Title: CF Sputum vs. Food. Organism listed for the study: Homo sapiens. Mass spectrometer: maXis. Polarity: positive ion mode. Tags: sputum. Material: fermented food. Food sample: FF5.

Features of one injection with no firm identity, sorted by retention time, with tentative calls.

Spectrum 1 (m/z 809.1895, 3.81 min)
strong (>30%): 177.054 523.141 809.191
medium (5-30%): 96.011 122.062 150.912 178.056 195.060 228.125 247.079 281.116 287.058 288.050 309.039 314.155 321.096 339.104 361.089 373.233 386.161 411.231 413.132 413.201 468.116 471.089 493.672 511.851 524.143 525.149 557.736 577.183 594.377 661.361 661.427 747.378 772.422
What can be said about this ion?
Likely formula C37H38O19 ([M+Na]+, ion C37H38NaO19+).

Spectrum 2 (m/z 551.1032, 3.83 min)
strong (>30%): 303.049 [C15H11O7+]
medium (5-30%): 97.025 127.039 [C6H7O3+] 129.102 135.029 [C4H7O5+] 169.133 171.027 173.128 197.128 201.120 212.108 213.124 237.131 255.144 303.120 304.054 305.051 [C11H13O10+] 402.746
weak (<5%): 83.058 99.038 109.026 110.070 137.022 157.066 [C11H9O+] 175.109 202.089 214.122 223.158 275.126 299.013 300.165 304.103 368.173 447.095 [C21H19O11+] 461.271 477.266
What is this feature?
Likely formula C24H22O15 ([M+H]+, ion C24H23O15+). Likely class: Flavonoids.

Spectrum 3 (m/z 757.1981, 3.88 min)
strong (>30%): 147.045 [C9H7O2+] 287.054 [C15H11O6+]
medium (5-30%): 115.085 120.078 127.040 [C6H7O3+] 137.057 146.878 148.048 153.056 158.086 165.063 203.073 207.061 211.136 227.174 231.138 [C15H19O2+] 236.093 243.158 247.185 284.192 288.063 [C15H12O6+•] 291.089 303.049 [C15H11O7+] 306.129 309.098 [C15H17O7+] 309.202 310.096 359.148 [C20H23O6+] 369.119 [C17H21O9+] 425.240 434.107 475.253 477.075 [C14H21O18+] 483.793 513.206 529.239
Best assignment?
Likely formula C36H36O18 ([M+H]+, ion C36H37O18+).

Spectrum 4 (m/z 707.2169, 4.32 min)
strong (>30%): 177.055 [C10H9O3+] 207.065 [C11H11O4+]
medium (5-30%): 117.072 147.044 [C9H7O2+] 157.136 175.038 178.063 [C10H10O3+•] 208.069 208.092 219.137 221.086 225.075 [C11H13O5+] 227.151 268.108 274.177 283.193 291.086 [C15H15O6+] 292.079 315.083 333.186 [C23H25O2+] 342.035 351.217 [C20H31O5+] 358.082 369.120 [C17H21O9+] 370.116 379.244 382.032 [C19H10O9+•] 397.161 428.274 436.176 455.087 461.286 534.336 542.075 591.236 701.286
Annotation?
Ion formula probably C33H39O17+.

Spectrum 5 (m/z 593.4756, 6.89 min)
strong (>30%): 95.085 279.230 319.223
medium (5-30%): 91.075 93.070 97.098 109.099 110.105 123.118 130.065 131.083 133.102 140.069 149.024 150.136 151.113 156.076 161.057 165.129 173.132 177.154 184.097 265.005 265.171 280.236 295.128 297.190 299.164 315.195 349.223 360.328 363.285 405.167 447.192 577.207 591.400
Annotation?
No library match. No confident formula. By mass alone: 173.132 C13H17+, 130.065 C9H8N+, 123.118 C9H15+, 93.070 C7H9+, 91.075 C4H11O2+.

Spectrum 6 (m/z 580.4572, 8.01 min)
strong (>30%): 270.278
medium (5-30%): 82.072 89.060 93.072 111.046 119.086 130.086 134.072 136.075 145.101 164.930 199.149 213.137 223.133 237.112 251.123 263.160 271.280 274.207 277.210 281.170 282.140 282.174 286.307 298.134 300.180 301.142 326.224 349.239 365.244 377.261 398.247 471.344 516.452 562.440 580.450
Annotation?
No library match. No confident formula. By mass alone: 145.101 C11H13+, 119.086 C9H11+, 89.060 C4H9O2+.

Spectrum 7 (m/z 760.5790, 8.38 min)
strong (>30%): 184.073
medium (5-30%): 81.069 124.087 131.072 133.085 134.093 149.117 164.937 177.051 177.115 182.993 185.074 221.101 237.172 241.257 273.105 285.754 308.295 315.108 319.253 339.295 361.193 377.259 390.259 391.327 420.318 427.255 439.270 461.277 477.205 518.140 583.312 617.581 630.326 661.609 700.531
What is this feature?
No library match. No confident formula. By mass alone: 149.117 C7H17O3+, 124.087 C6H10N3+.

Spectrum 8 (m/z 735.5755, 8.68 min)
strong (>30%): 379.281 [C21H40NaO4+]
medium (5-30%): 184.073 [C9H12O4+•] 377.262 380.284 381.292
Which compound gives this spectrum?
Ion formula probably C42H80NaO8+.

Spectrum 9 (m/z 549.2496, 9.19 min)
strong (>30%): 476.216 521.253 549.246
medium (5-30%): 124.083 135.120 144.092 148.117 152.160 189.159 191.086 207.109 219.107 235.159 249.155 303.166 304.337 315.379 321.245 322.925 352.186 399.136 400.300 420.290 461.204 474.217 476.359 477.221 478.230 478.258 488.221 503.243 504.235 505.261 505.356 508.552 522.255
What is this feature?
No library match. No confident formula. Mass differences fit CO2 to 505.261, CH2O2 to 503.243, C2H5NO2 to 474.217.

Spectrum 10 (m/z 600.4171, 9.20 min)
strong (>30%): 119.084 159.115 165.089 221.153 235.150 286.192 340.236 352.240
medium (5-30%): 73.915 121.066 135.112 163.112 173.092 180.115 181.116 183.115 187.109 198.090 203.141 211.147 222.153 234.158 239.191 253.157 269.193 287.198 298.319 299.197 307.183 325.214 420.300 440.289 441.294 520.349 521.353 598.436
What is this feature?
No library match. No confident formula. By mass alone: 173.092 C7H13N2O3+, 163.112 C11H15O+.

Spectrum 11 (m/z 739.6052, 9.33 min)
strong (>30%): 381.299 [C21H42NaO4+]
medium (5-30%): 89.103 120.961 133.089 159.068 184.072 198.947 211.172 215.182 225.139 291.224 377.301 381.809 382.302 383.301 491.159 551.502 736.518 737.462
weak (<5%): 146.979 151.049 162.902 225.259 [C16H33+] 304.174 319.158 337.164 341.301 345.260 351.263 371.301 373.322 415.326 542.367 559.396 656.428 713.927
Best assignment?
Ion formula probably C42H84NaO8+. This spectrum alone may not be enough to confirm it.

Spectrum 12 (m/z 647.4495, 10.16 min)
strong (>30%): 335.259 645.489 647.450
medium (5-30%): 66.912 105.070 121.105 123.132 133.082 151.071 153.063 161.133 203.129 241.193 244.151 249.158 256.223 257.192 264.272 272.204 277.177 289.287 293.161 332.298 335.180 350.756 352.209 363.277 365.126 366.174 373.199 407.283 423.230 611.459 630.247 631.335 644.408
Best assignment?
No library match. No confident formula. By mass alone: 161.133 C12H17+, 105.070 C8H9+.

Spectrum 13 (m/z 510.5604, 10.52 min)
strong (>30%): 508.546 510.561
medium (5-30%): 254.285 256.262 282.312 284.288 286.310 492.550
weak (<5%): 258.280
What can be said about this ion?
Ion formula probably C34H72NO+. A better scan would help confirm this.

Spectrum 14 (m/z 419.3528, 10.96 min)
strong (>30%): 153.054 [C8H9O3+]
medium (5-30%): 86.095 91.054 [C7H7+] 99.049 105.067 109.100 111.044 [C6H7O2+] 125.061 125.090 126.059 131.079 139.118 141.087 142.055 146.994 154.059 212.114 247.136 261.125 280.960 293.206 296.150 299.234 303.312 321.142 325.320 335.327 389.369 417.316 417.368 417.415 419.352 [C27H47O3+ (precursor)]
weak (<5%): 135.117 [C10H15+] 144.867 375.299 401.388
Best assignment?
Ion formula probably C27H47O3+.

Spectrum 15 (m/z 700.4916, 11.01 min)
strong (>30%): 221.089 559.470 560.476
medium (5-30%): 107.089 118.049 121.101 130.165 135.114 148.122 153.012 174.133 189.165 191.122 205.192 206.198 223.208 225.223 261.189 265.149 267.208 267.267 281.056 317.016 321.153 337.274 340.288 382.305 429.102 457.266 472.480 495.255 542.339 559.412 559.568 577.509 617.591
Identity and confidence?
Ion formula probably C38H71NO8P+.
